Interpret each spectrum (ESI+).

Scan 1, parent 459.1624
MZ=79.0567|INT=21
MZ=83.0597|INT=17
MZ=105.1408|INT=17
MZ=123.1167|INT=25
MZ=131.1054|INT=18
MZ=132.0639|INT=21
MZ=144.8296|INT=17
MZ=147.8443|INT=18
MZ=156.1827|INT=18
MZ=184.0853|INT=19
MZ=186.8956|INT=18
MZ=187.8086|INT=18
MZ=188.9958|INT=17
MZ=191.1040|INT=19
MZ=195.0369|INT=18
MZ=203.0315|INT=24
MZ=221.8374|INT=23
MZ=225.2370|INT=18
MZ=274.3293|INT=18
MZ=279.1199|INT=27
MZ=291.0470|INT=687 [C12H12NaO7+ loss of C10H16O2]
MZ=302.3495|INT=20
MZ=324.8910|INT=20
MZ=397.1807|INT=67
MZ=411.2759|INT=22
MZ=428.8871|INT=24
MZ=451.5201|INT=24
MZ=459.1624|INT=999 [precursor]
Call: Tentative composition C22H28NaO9+. Confidence 0.64. Eluted at 5.3 min.

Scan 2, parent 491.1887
MZ=52.0324|INT=51
MZ=53.0393|INT=52 [C4H5+]
MZ=60.9908|INT=61
MZ=76.0263|INT=57
MZ=91.9271|INT=62
MZ=91.9634|INT=54
MZ=94.9661|INT=52
MZ=137.8883|INT=69
MZ=143.0019|INT=76
MZ=147.8452|INT=58
MZ=160.7974|INT=66
MZ=173.0285|INT=52 [C3H9O8+]
MZ=203.0317|INT=94 [C9H8NaO4+]
MZ=225.7371|INT=55
MZ=291.0475|INT=254 [C12H12NaO7+]
MZ=293.0799|INT=58
MZ=349.0508|INT=58
MZ=357.8120|INT=54
MZ=399.9428|INT=64
MZ=450.3010|INT=63
MZ=459.1631|INT=999 [C22H28NaO9+ loss of CH4O]
MZ=491.1892|INT=225 [precursor]
Call: C23H32NaO10+; most likely C23H32O10 as [M+Na]+. No structure assigned. Confidence 0.74. Eluted at 5.5 min.

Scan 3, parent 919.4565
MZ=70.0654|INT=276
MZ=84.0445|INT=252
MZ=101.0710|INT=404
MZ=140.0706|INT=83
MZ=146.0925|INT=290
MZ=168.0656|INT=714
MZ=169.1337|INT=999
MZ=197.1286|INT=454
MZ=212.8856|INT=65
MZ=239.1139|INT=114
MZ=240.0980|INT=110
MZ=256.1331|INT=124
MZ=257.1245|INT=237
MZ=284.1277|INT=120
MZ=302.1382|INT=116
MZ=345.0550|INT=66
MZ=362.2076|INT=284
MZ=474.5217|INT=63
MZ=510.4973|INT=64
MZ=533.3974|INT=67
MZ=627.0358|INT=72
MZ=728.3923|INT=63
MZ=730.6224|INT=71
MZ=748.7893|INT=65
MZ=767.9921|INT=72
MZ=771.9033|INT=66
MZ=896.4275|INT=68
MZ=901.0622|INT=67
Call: By mass alone: 169.1337 C9H17N2O+, 168.0656 C8H10NO3+, 101.0710 C4H9N2O+, 84.0445 C4H6NO+, 70.0654 C4H8N+. No formula scored well. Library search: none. Eluted at 5.5 min.

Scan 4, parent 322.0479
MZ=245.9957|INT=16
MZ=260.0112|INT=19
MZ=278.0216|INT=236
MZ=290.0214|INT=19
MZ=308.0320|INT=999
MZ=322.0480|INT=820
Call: No formula scored well. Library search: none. Eluted at 5.5 min.

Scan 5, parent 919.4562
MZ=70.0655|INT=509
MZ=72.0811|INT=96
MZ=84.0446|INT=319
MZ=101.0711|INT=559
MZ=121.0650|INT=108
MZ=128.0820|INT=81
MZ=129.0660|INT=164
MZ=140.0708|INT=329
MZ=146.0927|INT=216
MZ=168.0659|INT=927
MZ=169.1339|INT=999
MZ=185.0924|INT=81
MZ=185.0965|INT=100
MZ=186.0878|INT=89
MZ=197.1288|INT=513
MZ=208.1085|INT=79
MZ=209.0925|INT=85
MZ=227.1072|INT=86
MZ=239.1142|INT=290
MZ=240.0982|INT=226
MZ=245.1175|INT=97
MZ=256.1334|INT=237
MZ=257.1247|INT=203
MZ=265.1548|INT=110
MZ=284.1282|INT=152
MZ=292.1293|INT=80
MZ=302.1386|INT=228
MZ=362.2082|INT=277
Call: By mass alone: 169.1339 C9H17N2O+, 168.0659 C8H10NO3+, 140.0708 C7H10NO2+, 129.0660 C5H9N2O2+, 121.0650 C8H9O+, 101.0711 C4H9N2O+, 84.0446 C4H6NO+, 72.0811 C4H10N+, 70.0655 C4H8N+. No formula scored well. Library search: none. Eluted at 5.6 min.

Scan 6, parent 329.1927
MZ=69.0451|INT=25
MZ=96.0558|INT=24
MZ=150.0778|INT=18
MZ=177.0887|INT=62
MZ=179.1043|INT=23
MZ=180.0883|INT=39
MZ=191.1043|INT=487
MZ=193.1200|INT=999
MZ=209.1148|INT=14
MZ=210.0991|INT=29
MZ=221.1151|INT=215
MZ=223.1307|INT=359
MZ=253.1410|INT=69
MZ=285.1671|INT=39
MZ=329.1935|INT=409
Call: No formula scored well. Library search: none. Eluted at 5.7 min.

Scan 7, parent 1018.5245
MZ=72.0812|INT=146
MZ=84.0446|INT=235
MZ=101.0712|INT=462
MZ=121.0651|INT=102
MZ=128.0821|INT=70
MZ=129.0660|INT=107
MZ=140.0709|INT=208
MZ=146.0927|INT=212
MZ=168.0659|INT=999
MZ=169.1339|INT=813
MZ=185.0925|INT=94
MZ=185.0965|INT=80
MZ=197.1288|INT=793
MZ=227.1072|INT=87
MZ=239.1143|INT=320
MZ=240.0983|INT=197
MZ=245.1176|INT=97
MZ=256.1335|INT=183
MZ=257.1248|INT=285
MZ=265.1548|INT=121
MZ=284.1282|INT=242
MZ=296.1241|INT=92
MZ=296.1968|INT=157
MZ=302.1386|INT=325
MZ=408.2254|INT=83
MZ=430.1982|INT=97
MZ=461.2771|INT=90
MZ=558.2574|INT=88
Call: By mass alone: 169.1339 C9H17N2O+, 168.0659 C8H10NO3+, 140.0709 C7H10NO2+, 129.0660 C5H9N2O2+, 121.0651 C8H9O+, 101.0712 C4H9N2O+, 84.0446 C4H6NO+, 72.0812 C4H10N+. No formula scored well. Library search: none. Eluted at 5.7 min.

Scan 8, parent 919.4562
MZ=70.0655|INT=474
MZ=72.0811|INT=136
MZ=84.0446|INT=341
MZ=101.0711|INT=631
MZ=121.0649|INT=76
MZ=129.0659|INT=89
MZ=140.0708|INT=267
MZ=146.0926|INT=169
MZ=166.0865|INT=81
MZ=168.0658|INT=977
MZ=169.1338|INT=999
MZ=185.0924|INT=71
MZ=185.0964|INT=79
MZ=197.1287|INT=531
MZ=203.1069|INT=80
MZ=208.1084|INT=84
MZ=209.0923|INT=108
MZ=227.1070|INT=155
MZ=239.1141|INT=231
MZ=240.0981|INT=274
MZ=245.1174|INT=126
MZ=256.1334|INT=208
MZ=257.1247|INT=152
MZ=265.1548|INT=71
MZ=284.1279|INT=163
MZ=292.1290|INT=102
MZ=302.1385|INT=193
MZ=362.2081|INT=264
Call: By mass alone: 169.1338 C9H17N2O+, 168.0658 C8H10NO3+, 140.0708 C7H10NO2+, 129.0659 C5H9N2O2+, 121.0649 C8H9O+, 101.0711 C4H9N2O+, 84.0446 C4H6NO+, 72.0811 C4H10N+, 70.0655 C4H8N+. No formula scored well. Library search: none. Eluted at 5.8 min.

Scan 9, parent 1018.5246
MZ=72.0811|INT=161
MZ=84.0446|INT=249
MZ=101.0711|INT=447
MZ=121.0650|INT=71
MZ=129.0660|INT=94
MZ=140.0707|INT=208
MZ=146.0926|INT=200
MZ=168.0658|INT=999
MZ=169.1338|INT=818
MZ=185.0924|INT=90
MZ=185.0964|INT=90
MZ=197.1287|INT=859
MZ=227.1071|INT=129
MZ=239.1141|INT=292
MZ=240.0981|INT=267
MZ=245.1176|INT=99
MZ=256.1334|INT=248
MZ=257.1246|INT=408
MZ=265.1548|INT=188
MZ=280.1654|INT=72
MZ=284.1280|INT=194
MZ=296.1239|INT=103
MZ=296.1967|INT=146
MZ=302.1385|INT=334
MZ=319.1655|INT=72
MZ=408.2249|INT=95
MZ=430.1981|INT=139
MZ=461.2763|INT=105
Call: By mass alone: 169.1338 C9H17N2O+, 168.0658 C8H10NO3+, 140.0707 C7H10NO2+, 129.0660 C5H9N2O2+, 121.0650 C8H9O+, 101.0711 C4H9N2O+, 84.0446 C4H6NO+, 72.0811 C4H10N+. No formula scored well. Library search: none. Eluted at 5.8 min.

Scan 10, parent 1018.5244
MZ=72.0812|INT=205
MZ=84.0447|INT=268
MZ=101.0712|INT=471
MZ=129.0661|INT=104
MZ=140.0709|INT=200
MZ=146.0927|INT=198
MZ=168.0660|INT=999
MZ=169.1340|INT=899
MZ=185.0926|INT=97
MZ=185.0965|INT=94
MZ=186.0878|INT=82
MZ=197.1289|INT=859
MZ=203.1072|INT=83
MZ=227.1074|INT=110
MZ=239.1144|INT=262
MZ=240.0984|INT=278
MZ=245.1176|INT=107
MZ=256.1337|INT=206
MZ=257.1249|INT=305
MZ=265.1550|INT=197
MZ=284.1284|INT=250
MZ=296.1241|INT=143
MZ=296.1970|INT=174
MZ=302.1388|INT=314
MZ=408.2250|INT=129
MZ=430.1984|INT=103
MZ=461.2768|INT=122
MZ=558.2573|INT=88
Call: By mass alone: 169.1340 C9H17N2O+, 168.0660 C8H10NO3+, 140.0709 C7H10NO2+, 129.0661 C5H9N2O2+, 101.0712 C4H9N2O+, 84.0447 C4H6NO+, 72.0812 C4H10N+. No formula scored well. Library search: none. Eluted at 5.9 min.

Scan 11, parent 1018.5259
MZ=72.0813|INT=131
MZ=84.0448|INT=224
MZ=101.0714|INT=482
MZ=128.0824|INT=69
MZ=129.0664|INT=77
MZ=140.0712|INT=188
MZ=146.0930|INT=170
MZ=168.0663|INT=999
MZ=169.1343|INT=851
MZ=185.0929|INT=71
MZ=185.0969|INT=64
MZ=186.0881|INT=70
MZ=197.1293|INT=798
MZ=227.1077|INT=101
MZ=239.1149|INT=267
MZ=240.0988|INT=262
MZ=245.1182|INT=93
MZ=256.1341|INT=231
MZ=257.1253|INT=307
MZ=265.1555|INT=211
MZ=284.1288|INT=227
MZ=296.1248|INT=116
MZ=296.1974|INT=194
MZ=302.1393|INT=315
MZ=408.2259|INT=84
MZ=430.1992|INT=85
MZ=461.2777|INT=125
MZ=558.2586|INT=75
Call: By mass alone: 169.1343 C9H17N2O+, 168.0663 C8H10NO3+, 140.0712 C7H10NO2+, 101.0714 C4H9N2O+, 84.0448 C4H6NO+, 72.0813 C4H10N+. No formula scored well. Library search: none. Eluted at 6.0 min.

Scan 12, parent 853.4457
MZ=70.0656|INT=89 [C4H8N+]
MZ=72.0812|INT=70 [C4H10N+]
MZ=84.0447|INT=155 [C4H6NO+]
MZ=101.0713|INT=427 [C4H9N2O+]
MZ=129.0661|INT=81 [C5H9N2O2+]
MZ=140.0710|INT=184 [C7H10NO2+]
MZ=146.0928|INT=215 [C5H12N3O2+]
MZ=168.0660|INT=999 [C8H10NO3+]
MZ=169.1340|INT=501 [C9H17N2O+]
MZ=185.0925|INT=53 [C8H13N2O3+]
MZ=186.0877|INT=67 [C7H12N3O3+]
MZ=197.1290|INT=341 [C10H17N2O2+]
MZ=203.1072|INT=54 [C13H15O2+]
MZ=227.1075|INT=55 [C15H15O2+]
MZ=239.1146|INT=228 [C10H15N4O3+]
MZ=240.0985|INT=209
MZ=245.1177|INT=53 [C15H17O3+]
MZ=256.1337|INT=256 [C16H18NO2+]
MZ=257.1250|INT=366
MZ=284.1286|INT=67 [C17H18NO3+]
MZ=302.1388|INT=191
MZ=377.9970|INT=48
MZ=391.0433|INT=54
MZ=475.0380|INT=45
MZ=551.4142|INT=45
MZ=641.3481|INT=52
MZ=733.8768|INT=46
MZ=781.7996|INT=49
Call: Tentative composition C42H61N8O11+. Confidence 0.59. Eluted at 6.2 min.

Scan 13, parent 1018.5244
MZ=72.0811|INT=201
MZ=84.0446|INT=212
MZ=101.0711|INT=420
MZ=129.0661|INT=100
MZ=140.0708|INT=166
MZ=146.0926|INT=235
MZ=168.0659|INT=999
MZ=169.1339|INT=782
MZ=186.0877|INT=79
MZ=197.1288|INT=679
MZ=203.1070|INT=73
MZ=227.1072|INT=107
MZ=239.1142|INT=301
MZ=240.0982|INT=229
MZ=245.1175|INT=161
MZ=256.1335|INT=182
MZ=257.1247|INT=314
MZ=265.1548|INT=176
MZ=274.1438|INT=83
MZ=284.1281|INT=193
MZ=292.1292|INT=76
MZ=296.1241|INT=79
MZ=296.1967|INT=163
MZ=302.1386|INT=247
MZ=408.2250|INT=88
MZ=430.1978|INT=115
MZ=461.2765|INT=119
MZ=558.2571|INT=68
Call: By mass alone: 169.1339 C9H17N2O+, 168.0659 C8H10NO3+, 140.0708 C7H10NO2+, 129.0661 C5H9N2O2+, 101.0711 C4H9N2O+, 84.0446 C4H6NO+, 72.0811 C4H10N+. No formula scored well. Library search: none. Eluted at 6.2 min.

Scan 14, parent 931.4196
MZ=84.0446|INT=116 [C4H6NO+]
MZ=86.0239|INT=95 [C3H4NO2+]
MZ=114.0552|INT=146 [C5H8NO2+]
MZ=121.0650|INT=731 [C8H9O+]
MZ=130.0654|INT=172 [C9H8N+]
MZ=139.0504|INT=375 [C6H7N2O2+]
MZ=142.0501|INT=123 [C6H8NO3+]
MZ=147.0807|INT=311 [C10H11O+]
MZ=157.0764|INT=268 [C10H9N2+]
MZ=158.0604|INT=95 [C10H8NO+]
MZ=158.0729|INT=86
MZ=158.0928|INT=110 [C6H12N3O2+]
MZ=173.0964|INT=504 [C12H13O+]
MZ=175.0869|INT=250 [C10H11N2O+]
MZ=185.0713|INT=199 [C11H9N2O+]
MZ=210.0877|INT=612 [C9H12N3O3+]
MZ=214.0979|INT=184 [C12H12N3O+]
MZ=225.0663|INT=377 [C13H9N2O2+]
MZ=242.0928|INT=186 [C13H12N3O2+]
MZ=243.0767|INT=353 [C13H11N2O3+]
MZ=246.1239|INT=470 [C13H16N3O2+]
MZ=256.1083|INT=999 [C14H14N3O2+]
MZ=274.1187|INT=238 [C14H16N3O3+]
MZ=281.1535|INT=104 [C19H21O2+]
MZ=282.0873|INT=258 [C15H12N3O3+]
MZ=291.1379|INT=133
MZ=309.1484|INT=131 [C20H21O3+]
MZ=502.2559|INT=113
Call: Tentative composition C46H59N8O13+. Confidence 0.59. Eluted at 6.2 min.

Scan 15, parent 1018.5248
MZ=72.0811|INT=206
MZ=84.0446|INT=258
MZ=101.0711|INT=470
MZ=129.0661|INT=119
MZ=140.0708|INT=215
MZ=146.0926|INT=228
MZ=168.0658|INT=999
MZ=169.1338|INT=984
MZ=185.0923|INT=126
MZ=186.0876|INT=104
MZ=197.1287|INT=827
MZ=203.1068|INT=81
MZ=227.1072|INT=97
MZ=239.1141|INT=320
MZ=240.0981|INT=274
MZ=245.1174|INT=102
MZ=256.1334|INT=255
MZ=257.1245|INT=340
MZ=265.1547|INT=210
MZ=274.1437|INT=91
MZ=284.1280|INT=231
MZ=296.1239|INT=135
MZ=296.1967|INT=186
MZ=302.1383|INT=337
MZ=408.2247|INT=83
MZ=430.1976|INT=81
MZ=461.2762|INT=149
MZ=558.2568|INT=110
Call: By mass alone: 169.1338 C9H17N2O+, 168.0658 C8H10NO3+, 140.0708 C7H10NO2+, 129.0661 C5H9N2O2+, 101.0711 C4H9N2O+, 84.0446 C4H6NO+, 72.0811 C4H10N+. No formula scored well. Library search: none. Eluted at 6.3 min.

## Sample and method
Species: Methylobacter tundripaludum
Mass spectrometer: Q-Exactive
Preparation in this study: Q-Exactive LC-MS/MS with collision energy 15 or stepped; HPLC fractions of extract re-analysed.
Genotype: wild type
Study: Methylobacter Natural Product Discovery
Keywords: Natural Products, Mass spectrometry, MS/MS, Discovery
Accession: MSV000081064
